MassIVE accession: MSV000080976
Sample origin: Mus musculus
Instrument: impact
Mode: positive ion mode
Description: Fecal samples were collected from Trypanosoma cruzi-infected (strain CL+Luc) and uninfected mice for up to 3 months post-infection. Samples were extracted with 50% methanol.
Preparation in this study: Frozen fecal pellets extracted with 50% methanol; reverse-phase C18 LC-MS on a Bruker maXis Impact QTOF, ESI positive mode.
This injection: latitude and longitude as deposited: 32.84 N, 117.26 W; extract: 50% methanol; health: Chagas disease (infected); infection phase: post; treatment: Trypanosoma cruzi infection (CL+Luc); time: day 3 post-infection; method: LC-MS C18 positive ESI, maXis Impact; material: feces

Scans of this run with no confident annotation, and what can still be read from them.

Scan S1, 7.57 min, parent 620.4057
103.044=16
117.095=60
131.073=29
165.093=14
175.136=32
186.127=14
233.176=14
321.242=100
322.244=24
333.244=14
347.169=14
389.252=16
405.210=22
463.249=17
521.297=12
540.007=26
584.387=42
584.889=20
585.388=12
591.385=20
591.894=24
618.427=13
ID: Precursor loses 2 H2O to 584.387.

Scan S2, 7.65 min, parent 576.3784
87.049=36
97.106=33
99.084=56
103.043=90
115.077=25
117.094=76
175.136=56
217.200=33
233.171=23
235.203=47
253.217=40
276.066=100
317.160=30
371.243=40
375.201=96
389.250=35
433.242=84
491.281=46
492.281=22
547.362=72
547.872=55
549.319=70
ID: No confident match or formula.

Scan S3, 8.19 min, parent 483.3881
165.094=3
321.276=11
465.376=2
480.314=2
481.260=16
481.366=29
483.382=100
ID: Tentative composition C30H52NaO3+. A better scan would help confirm this.

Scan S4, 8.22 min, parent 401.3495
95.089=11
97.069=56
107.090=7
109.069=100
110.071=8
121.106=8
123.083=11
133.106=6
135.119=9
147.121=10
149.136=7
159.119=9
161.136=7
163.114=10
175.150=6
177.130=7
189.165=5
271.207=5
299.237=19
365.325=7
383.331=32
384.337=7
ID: Not annotated.

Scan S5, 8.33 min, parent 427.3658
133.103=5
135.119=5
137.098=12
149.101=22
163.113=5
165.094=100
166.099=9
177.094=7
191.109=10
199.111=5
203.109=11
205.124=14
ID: Unknown.

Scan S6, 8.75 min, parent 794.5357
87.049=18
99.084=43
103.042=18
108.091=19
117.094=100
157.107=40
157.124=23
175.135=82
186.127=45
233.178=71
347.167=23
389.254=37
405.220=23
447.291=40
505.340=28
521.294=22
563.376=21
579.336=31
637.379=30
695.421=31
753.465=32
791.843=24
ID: Not annotated.

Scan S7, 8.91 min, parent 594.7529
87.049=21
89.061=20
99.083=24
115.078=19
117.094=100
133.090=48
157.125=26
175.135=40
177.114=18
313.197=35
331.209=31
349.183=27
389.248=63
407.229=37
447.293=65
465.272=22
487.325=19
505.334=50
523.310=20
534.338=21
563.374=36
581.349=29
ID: Not annotated.

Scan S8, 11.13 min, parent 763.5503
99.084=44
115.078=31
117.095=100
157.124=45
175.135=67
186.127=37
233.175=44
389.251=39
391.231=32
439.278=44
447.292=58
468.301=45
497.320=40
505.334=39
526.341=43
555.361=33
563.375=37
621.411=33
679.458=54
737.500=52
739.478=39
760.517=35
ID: No annotation.

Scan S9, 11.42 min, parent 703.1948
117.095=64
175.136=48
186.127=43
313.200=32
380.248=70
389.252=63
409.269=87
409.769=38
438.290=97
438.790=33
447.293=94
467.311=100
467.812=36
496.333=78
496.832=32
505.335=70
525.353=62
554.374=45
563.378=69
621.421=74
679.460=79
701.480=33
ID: Not annotated.

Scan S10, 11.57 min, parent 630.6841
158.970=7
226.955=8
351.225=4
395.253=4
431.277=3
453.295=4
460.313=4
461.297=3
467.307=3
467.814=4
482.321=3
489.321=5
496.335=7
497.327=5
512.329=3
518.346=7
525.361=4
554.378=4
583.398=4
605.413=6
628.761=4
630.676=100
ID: Likely inorganic or metal-containing ion. A better scan would help confirm this. (p = 0.52)

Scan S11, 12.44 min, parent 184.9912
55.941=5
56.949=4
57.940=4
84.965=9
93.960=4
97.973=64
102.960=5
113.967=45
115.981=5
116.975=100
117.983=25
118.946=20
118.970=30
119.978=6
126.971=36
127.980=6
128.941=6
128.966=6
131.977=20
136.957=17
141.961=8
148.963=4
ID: Likely inorganic or metal-containing ion. (p = 0.80)

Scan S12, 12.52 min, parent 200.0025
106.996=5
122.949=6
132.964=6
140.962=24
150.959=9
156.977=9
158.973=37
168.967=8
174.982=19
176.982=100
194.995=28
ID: Likely inorganic or metal-containing ion. (p = 0.80)
